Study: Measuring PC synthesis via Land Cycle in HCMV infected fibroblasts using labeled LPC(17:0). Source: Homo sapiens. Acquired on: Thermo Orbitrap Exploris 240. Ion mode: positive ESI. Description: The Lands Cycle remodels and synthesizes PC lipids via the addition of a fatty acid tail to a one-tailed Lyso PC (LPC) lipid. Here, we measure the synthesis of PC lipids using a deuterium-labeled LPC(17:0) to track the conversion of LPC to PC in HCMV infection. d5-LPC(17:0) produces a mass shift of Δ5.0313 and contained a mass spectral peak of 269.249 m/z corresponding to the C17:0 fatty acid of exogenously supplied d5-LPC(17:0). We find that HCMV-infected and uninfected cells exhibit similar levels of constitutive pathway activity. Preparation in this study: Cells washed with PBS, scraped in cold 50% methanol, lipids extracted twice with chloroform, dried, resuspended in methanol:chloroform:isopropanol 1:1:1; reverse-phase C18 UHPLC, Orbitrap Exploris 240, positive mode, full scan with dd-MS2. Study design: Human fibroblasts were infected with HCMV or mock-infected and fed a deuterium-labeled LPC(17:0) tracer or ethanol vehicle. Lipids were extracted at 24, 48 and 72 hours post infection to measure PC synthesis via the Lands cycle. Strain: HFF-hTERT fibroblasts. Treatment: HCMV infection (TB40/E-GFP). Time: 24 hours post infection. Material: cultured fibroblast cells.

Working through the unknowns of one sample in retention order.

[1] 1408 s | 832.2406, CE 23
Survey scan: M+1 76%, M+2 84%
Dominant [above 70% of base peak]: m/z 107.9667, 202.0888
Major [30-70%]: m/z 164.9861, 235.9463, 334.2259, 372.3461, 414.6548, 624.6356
Reads as siloxane background ion. This scan alone may not settle the call. (p = 0.93)

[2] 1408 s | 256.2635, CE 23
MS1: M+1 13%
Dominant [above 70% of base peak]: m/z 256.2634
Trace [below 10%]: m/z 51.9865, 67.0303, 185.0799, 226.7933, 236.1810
Best ion formula, uncertain: C16H34NO+.

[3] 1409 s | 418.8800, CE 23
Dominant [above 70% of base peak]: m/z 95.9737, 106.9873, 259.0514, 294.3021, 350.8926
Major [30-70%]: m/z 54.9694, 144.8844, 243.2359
Reads as inorganic or metal-containing ion. (p = 0.65) The spectrum may be mixed.

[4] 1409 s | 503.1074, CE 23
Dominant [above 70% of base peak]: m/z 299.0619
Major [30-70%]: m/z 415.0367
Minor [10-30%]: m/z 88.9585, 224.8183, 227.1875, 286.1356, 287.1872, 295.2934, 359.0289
Reads as siloxane background ion. This scan alone may not settle the call. (p = 0.93)

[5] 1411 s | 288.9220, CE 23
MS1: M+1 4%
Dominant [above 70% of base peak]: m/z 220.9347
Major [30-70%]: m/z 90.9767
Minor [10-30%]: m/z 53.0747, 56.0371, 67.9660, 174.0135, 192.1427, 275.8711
Reads as inorganic or metal-containing ion. (p = 0.65)

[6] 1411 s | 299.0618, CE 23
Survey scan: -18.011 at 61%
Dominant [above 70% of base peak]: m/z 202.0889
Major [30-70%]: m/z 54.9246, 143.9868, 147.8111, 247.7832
Reads as inorganic or metal-containing ion. (p = 0.65)

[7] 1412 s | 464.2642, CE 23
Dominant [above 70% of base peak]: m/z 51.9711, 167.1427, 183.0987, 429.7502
Best ion formula, uncertain: C25H38NO7+. Some main peaks are unassigned, so the spectrum may be mixed.

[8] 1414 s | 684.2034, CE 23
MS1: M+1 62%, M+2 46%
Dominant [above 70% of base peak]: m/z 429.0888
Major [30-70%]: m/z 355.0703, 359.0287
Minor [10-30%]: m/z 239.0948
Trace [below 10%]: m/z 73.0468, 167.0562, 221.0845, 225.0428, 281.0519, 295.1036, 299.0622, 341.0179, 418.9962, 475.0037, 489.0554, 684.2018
Reads as siloxane background ion. (p = 0.95)

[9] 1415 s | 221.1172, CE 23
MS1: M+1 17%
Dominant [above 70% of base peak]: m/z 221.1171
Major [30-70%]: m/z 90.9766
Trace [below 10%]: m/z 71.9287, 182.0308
Best ion formula, uncertain: C13H17O3+.

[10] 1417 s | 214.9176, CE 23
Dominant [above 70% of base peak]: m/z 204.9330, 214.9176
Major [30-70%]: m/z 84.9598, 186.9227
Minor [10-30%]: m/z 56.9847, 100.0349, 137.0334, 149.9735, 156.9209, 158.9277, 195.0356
Reads as inorganic or metal-containing ion. (p = 0.80)

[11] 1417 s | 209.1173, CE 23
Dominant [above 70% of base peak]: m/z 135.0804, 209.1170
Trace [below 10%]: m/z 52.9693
Ion formula C12H17O3+; adduct and structure open. This scan alone may not settle the call. (p = 0.97).
Fragment ions: 135.0804 C9H11O+; 209.1170 precursor

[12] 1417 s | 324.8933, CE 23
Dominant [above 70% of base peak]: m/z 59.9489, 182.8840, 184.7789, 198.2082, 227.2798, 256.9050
Reads as inorganic or metal-containing ion. (p = 0.65)

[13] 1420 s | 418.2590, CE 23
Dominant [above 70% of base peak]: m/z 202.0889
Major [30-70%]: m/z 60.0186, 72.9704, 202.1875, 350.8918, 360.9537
Best ion formula, uncertain: C24H36NO5+. This scan alone may not settle the call. Some main peaks are unassigned, so the spectrum may be mixed. The spectrum may be mixed.

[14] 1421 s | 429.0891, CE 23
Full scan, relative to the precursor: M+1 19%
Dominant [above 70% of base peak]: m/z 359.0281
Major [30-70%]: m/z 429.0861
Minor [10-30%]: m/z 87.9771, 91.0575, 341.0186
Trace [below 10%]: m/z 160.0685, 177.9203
Reads as siloxane background ion. (p = 0.95)

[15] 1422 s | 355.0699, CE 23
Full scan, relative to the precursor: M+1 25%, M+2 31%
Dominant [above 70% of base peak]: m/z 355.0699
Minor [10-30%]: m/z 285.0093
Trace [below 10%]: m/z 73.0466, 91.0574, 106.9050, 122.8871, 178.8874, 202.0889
Reads as siloxane background ion. (p = 0.95)

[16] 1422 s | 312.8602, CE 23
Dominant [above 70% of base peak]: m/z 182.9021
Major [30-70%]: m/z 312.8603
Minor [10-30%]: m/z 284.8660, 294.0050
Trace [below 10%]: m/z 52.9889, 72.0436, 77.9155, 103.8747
Reads as inorganic or metal-containing ion. (p = 0.65)

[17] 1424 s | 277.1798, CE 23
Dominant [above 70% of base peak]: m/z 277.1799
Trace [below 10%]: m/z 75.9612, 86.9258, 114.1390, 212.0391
Best ion formula, uncertain: C17H25O3+. This scan alone may not settle the call.

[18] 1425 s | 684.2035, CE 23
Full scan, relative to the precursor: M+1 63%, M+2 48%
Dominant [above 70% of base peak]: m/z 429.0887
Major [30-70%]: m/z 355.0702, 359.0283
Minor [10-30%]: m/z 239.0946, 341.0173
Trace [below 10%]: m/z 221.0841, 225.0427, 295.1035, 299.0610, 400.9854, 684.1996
Reads as siloxane background ion. (p = 0.95)

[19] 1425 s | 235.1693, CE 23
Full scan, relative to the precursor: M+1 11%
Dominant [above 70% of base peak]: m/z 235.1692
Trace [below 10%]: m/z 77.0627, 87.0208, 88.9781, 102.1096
Best ion formula, uncertain: C15H23O2+. This scan alone may not settle the call.
